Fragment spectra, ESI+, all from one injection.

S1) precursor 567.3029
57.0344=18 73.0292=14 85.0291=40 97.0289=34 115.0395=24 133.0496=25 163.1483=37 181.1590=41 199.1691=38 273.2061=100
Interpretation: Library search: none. Candidate ion formulas, none certain: C26H47O13+ 0.48. Low-mass fragments fit 163.1483 C12H19+, 115.0395 C5H7O3+, 97.0289 C5H5O2+, 85.0291 C4H5O2+, 73.0292 C3H5O2+, 57.0344 C3H5O+. Observed at 5.2 min.

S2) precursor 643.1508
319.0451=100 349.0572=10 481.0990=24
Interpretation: C27H31O18+; most likely C27H30O18 as [M+H]+. No structure assigned. Confidence 0.86. Observed at 3.6 min.
Peaks: m/z 481.0990 C21H21O13+ | m/z 349.0572 C16H13O9+ | m/z 319.0451 C15H11O8+

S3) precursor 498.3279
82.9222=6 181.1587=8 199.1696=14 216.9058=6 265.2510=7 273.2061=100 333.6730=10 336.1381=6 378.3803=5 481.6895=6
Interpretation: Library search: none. Candidate ion formulas, none certain: C23H48NO10+ 0.39. Observed at 5.3 min.

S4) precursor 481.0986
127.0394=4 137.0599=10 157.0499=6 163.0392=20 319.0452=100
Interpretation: [M+H]+ of C21H20O13; probably Myricetin-3-O-galactoside, O=c1c(OC2OC(CO)C(O)C(O)C2O)c(-c2cc(O)c(O)c(O)c2)oc2cc(O)cc(O)c12 or a near isomer. Confidence 0.81. Observed at 4.1 min.
Peaks: m/z 319.0452 C15H11O8+ | m/z 163.0392 C9H7O3+ | m/z 157.0499 C7H9O4+ | m/z 137.0599 C8H9O2+

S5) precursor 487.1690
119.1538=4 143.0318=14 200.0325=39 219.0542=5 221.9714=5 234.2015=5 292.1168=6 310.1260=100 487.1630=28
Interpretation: C22H28N2NaO9+; most likely C22H28N2O9 as [M+Na]+. No structure assigned. This scan alone may not settle the call. Confidence 0.80. Observed at 5.4 min.
Peaks: m/z 310.1260 C13H21NNaO6+ | m/z 219.0542 C12H8N2NaO+ | m/z 200.0325 C9H7NNaO3+ | m/z 143.0318 C4H8NaO4+

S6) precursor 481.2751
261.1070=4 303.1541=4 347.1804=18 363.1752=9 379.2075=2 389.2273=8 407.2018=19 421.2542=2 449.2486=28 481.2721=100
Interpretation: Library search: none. Candidate ion formulas, none certain: C23H46O6PS+ 0.10. Mass differences fit CH4O to 449.2486. Observed at 8.0 min.

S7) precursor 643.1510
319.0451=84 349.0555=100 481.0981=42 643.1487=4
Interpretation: C27H31O18+; most likely C27H30O18 as [M+H]+. No structure assigned. Class: Flavonoids. Confidence 0.86. Observed at 4.0 min.
Peaks: m/z 643.1487 C27H31O18+ precursor | m/z 481.0981 C21H21O13+ | m/z 349.0555 C16H13O9+ | m/z 319.0451 C15H11O8+

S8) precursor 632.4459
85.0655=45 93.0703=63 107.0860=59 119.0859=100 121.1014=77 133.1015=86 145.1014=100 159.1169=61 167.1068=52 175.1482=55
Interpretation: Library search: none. Candidate ion formulas, none certain: C44H58NO2+ 0.30. Low-mass fragments fit 159.1169 C12H15+, 145.1014 C11H13+, 133.1015 C10H13+, 121.1014 C9H13+, 119.0859 C9H11+, 107.0860 C8H11+, 93.0703 C7H9+, 85.0655 C5H9O+. Observed at 7.9 min.

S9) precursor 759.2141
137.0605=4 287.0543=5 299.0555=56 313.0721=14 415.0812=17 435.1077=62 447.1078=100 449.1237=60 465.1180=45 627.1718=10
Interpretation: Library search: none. Candidate ion formulas, none certain: C36H39O18+ 0.85. If right, neutral C36H38O18, [M+H]+. If C36H39O18+: assigned ions: 627.1718 C31H31O14+, 465.1180 C25H21O9+, 449.1237 C25H21O8+, 447.1078 C25H19O8+, 435.1077 C24H19O8+, 415.0812 C24H15O7+, 313.0721 C17H13O6+, 299.0555 C16H11O6+, 287.0543 C15H11O6+, 137.0605 C8H9O2+. Mass differences fit C5H8O4 to 627.1718, C12H20O10 to 435.1077. Observed at 4.3 min.

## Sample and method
Sample origin: Juniperus communis
Instrument: Orbitrap Fusion
Material: leaf
Setting: botanical garden, adult live plants
Project: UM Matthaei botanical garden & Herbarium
Keywords: Plant peptides
